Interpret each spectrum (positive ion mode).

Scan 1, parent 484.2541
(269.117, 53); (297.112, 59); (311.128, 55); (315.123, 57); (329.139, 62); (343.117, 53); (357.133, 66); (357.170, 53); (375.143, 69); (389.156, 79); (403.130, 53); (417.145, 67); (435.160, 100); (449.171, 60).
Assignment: Composition C24H38NO9+; not identified further. This scan alone may not settle the call. Some main peaks are unassigned, so the spectrum may be mixed. Observed at 485 s.

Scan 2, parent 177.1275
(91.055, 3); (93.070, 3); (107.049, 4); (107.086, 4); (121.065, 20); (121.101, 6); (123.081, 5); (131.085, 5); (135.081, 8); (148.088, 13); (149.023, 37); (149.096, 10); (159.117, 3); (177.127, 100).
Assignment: Composition C12H17O+; not identified further. Confidence 1.00. Observed at 587 s.
Fragment ions: 177.127 C12H17O+ precursor; 159.117 C12H15+ (loss of H2O); 149.096 C10H13O+ (loss of C2H4); 148.088 C10H12O+•; 135.081 C9H11O+ (loss of C3H6); 131.085 C10H11+ (loss of C2H6O); 123.081 C8H11O+ (loss of C4H6); 121.101 C9H13+ (loss of C3H4O); 121.065 C8H9O+ (loss of C4H8); 107.086 C8H11+ (loss of C4H6O); 107.049 C7H7O+ (loss of C5H10); 93.070 C7H9+ (loss of C5H8O); 91.055 C7H7+ (loss of C5H10O)

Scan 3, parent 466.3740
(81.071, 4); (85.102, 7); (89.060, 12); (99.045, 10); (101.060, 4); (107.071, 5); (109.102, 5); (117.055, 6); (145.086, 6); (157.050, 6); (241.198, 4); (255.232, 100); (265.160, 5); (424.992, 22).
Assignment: Best ion formula, uncertain: C24H52NO7+. This scan alone may not settle the call. Confidence 0.68. Observed at 662 s.
Fragment ions: 255.232 C16H31O2+; 157.050 C7H9O4+; 145.086 C7H13O3+; 117.055 C5H9O3+; 109.102 C8H13+; 107.071 C4H11O3+; 101.060 C5H9O2+; 99.045 C5H7O2+; 85.102 C6H13+; 81.071 C6H9+

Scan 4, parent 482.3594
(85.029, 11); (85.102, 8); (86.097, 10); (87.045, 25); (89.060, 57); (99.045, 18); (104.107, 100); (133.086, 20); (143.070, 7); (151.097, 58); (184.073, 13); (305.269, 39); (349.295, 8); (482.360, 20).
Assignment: Likely formula C24H52NO6P ([M+H]+, ion C24H53NO6P+). Confidence 0.84. Observed at 625 s.
Fragment ions: 482.360 C24H53NO6P+ precursor; 184.073 C5H15NO4P+; 143.070 C7H11O3+; 104.107 C5H14NO+; 99.045 C5H7O2+; 87.045 C4H7O2+; 86.097 C5H12N+; 85.102 C6H13+; 85.029 C4H5O2+

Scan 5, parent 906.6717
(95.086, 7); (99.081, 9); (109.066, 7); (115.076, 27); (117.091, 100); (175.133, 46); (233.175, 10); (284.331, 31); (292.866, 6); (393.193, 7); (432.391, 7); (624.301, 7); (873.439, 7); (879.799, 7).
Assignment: Likely CC(O)COC(C)COC(C)COC(C)COC(C)COC(C)COC(C)COC(C)COC(C)COC(C)COC(C)COC(C)COC(C)COC(C)COC(C)CO (C45H92O16, [M+NH4]+). Class: Organooxygen compounds. Confidence 0.73. Observed at 629 s.
Structure candidates for C45H92O16 [M+NH4]+, most likely first: CC(O)COC(C)COC(C)COC(C)COC(C)COC(C)COC(C)COC(C)COC(C)COC(C)COC(C)COC(C)COC(C)COC(C)COC(C)CO 73%; other 27%
Fragment ions: 393.193 C21H29O7+; 233.175 C12H25O4+; 175.133 C9H19O3+; 117.091 C6H13O2+; 115.076 C6H11O2+; 109.066 C7H9O+; 99.081 C6H11O+; 95.086 C7H11+

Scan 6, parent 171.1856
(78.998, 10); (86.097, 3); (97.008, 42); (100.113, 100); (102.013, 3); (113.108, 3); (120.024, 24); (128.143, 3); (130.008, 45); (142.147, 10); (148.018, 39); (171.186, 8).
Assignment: Composition C10H23N2+; not identified further. This scan alone may not settle the call. Some main peaks are unassigned, so the spectrum may be mixed. Observed at 31 s.

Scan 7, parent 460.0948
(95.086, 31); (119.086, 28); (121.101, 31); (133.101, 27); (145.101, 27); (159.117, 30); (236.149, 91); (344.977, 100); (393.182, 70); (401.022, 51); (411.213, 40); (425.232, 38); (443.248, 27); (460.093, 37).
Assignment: Precursor loses C3H9N to 401.022. Small ions: 159.117 C12H15+, 145.101 C11H13+, 133.101 C10H13+, 121.101 C9H13+, 119.086 C9H11+, 95.086 C7H11+. Observed at 608 s.

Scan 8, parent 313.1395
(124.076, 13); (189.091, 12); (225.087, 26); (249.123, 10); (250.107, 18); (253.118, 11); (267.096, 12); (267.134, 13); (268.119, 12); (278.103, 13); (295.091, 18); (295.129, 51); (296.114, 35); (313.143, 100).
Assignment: Precursor loses NH3 to 296.114, H2O + NH3 to 278.103, CH3NO to 268.119, CH2O2 to 267.134. Small ions: 124.076 C7H10NO+. Observed at 117 s.

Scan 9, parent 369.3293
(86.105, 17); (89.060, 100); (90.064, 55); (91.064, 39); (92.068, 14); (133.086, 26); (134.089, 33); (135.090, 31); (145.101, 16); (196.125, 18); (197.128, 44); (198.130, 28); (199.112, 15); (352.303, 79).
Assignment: Precursor loses NH3 to 352.303. Small ions: 145.101 C11H13+, 133.086 C6H13O3+, 89.060 C4H9O2+. Observed at 639 s.

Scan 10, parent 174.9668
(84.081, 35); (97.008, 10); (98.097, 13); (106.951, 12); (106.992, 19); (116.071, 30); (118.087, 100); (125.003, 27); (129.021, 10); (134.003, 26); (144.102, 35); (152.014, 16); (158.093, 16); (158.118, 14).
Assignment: No annotation. Observed at 34 s.

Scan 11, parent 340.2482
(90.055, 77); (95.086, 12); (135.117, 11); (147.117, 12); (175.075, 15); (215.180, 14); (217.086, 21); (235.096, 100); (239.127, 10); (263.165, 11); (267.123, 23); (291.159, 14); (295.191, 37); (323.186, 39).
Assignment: Composition C19H34NO4+; not identified further. Confidence 0.91. Observed at 610 s.
Fragment ions: 295.191 C17H27O4+ (loss of C2H7N); 263.165 C16H23O3+ (loss of C3H11NO); 215.180 C16H23+; 175.075 C11H11O2+; 147.117 C11H15+; 135.117 C10H15+; 95.086 C7H11+; 90.055 C3H8NO2+

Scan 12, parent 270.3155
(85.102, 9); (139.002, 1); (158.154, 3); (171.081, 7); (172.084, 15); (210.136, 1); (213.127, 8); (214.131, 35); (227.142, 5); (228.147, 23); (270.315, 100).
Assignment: Best ion formula, uncertain: C18H40N+. Observed at 645 s.

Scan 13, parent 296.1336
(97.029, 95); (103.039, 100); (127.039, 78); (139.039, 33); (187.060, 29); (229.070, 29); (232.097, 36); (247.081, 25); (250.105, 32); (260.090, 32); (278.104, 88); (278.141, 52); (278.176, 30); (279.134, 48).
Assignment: Best ion formula, uncertain: C11H22NO8+. Another ion of the same compound would help confirm this. Confidence 0.89. Observed at 142 s.
Fragment ions: 260.090 C11H16O7+•; 229.070 C10H13O6+ (loss of CH9NO2); 187.060 C8H11O5+; 139.039 C7H7O3+; 127.039 C6H7O3+; 103.039 C4H7O3+; 97.029 C5H5O2+

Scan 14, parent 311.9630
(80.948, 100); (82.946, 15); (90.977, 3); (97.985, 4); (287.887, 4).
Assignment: Likely inorganic or metal-containing ion. Confidence 0.65. Observed at 34 s.

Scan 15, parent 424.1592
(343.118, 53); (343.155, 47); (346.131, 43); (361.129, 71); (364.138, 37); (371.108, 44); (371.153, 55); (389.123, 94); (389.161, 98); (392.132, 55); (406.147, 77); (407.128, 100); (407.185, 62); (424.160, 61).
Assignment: Precursor loses H2O + NH3 to 389.123, C2H4O2 to 364.138. Observed at 266 s.

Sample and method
Source given for the study: environmental samples
Mass spectrometer: Q Exactive
Preparation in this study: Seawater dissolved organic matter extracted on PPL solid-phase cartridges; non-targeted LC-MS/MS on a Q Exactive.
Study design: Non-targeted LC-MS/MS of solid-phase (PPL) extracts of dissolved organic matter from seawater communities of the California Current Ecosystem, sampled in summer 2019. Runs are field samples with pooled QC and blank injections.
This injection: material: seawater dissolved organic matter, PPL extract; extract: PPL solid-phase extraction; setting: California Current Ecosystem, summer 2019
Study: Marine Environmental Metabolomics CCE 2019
